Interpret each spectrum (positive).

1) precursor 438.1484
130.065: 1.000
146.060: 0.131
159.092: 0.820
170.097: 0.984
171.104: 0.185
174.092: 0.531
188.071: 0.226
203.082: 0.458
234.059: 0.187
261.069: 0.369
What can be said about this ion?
[M+H]+ of C23H23N3O4S; best candidate, uncertain: CN(C)c1cccc2c(S(=O)(=O)NC(Cc3c[nH]c4ccccc34)C(=O)O)cccc12. Class: Naphthalenes. Observed at 19.9 min.
Ranked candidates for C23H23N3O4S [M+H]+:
- CN(C)c1cccc2c(S(=O)(=O)NC(Cc3c[nH]c4ccccc34)C(=O)O)cccc12: 0.59
- not listed: 0.41

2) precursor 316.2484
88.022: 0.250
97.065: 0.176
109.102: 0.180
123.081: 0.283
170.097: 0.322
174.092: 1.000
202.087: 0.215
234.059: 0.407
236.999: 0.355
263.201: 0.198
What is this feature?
Ion C17H34NO4+, likely [M+NH4]+ of C17H30O4; structure open. Much of the strong signal is not assigned to this ion. Observed at 19.8 min.

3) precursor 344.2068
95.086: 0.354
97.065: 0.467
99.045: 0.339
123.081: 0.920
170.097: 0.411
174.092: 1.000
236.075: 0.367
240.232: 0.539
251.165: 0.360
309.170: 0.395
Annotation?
Neutral losses: H2O + NH3 to 309.170. Ion formula probably C17H30NO6+. Observed at 19.9 min.

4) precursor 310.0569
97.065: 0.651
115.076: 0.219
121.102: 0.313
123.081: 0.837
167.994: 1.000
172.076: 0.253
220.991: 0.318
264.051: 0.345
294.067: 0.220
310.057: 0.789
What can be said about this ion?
Neutral losses: CH2O2 to 264.051. Low-mass fragments fit 97.065 C6H9O+. Formula candidates: C13H12NO8+ (score 0.87, explains 69%); C14H16NO3S2+ (score 0.13, explains 90%). Observed at 19.9 min.

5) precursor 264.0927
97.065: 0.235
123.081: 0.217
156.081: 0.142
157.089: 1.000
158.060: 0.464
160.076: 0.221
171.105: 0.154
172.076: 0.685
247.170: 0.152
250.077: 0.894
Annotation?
No confident match or formula. Observed at 19.8 min.

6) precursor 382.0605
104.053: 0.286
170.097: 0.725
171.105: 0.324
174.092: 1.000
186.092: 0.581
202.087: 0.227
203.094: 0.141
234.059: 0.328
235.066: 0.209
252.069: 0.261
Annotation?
Formula candidates: C16H16NO8S+ (score 0.57, explains 85%). If C16H16NO8S+: assigned ions: 252.069 C12H14NO3S+, 234.059 C12H12NO2S+, 202.087 C12H12NO2+, 186.092 C12H12NO+, 104.053 C4H10NS+. Observed at 19.9 min.

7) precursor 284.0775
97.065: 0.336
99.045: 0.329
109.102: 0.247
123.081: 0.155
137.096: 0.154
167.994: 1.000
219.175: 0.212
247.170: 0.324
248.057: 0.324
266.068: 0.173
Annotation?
Neutral losses: H2O to 266.068, 2 H2O to 248.057. Ion C13H18NO2S2+, likely [M+H]+ of C13H17NO2S2; structure open. Class: Benzothiazoles. Observed at 19.8 min.

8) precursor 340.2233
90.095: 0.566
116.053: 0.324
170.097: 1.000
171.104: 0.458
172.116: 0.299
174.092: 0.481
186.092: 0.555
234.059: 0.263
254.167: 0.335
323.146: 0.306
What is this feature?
No annotation. Observed at 19.9 min.

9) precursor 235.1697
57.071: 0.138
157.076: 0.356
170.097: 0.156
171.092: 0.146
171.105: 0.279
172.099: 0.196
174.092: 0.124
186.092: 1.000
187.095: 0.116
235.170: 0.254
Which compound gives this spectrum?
Ion C15H23O2+, likely [M+H]+ of C15H22O2; structure open. Much of the strong signal is not assigned to this ion. Observed at 19.9 min.

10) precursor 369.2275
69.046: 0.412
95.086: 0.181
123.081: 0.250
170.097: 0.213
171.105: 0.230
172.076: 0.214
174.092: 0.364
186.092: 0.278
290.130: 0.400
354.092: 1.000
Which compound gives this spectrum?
Low-mass fragments fit 123.081 C8H11O+, 95.086 C7H11+, 69.046 C3H5N2+. Observed at 19.8 min.

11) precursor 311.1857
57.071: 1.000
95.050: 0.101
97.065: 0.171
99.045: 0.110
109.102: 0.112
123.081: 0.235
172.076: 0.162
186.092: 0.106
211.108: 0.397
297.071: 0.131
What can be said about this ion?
Assigned ions: 123.081 C8H11O+, 97.065 C6H9O+, 57.071 C4H9+. Ion formula probably C17H27O5+. Observed at 19.9 min.

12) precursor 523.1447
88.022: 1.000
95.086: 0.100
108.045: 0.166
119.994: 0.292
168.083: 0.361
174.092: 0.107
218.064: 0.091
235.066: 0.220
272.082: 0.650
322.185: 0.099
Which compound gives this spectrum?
[2M+Na]+ of C12H14N2O2S, probably Dansylamide, CN(C)c1cccc2c(S(N)(=O)=O)cccc12. Class: Naphthalenes. This ion alone may not settle the call. Observed at 19.9 min.

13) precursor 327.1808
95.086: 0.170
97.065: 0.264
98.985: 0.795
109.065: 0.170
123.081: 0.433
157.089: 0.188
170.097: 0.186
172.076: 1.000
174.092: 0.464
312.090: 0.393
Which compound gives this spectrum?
Ion formula probably C17H27O6+. This ion alone may not settle the call. Much of the strong signal is not assigned to this ion. Observed at 19.9 min.

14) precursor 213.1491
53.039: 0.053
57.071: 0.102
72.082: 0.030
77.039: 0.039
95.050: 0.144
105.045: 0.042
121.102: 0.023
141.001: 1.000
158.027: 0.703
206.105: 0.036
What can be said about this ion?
Ion C12H21O3+, likely [M+H]+ of C12H20O3; structure open. Much of the strong signal is not assigned to this ion. Observed at 19.8 min.

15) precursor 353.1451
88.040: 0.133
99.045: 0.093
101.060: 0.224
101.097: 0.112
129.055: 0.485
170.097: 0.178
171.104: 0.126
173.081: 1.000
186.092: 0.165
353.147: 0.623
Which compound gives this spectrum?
Neutral losses: C6H12O6 to 173.081. Fragment formulas: 173.081 C8H13O4+, 129.055 C6H9O3+. Ion formula probably C14H25O10+. Observed at 19.8 min.

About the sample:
Source given for the study: environmental samples
Material: fracking fluid
Method: amino acid targeted analysis
Study: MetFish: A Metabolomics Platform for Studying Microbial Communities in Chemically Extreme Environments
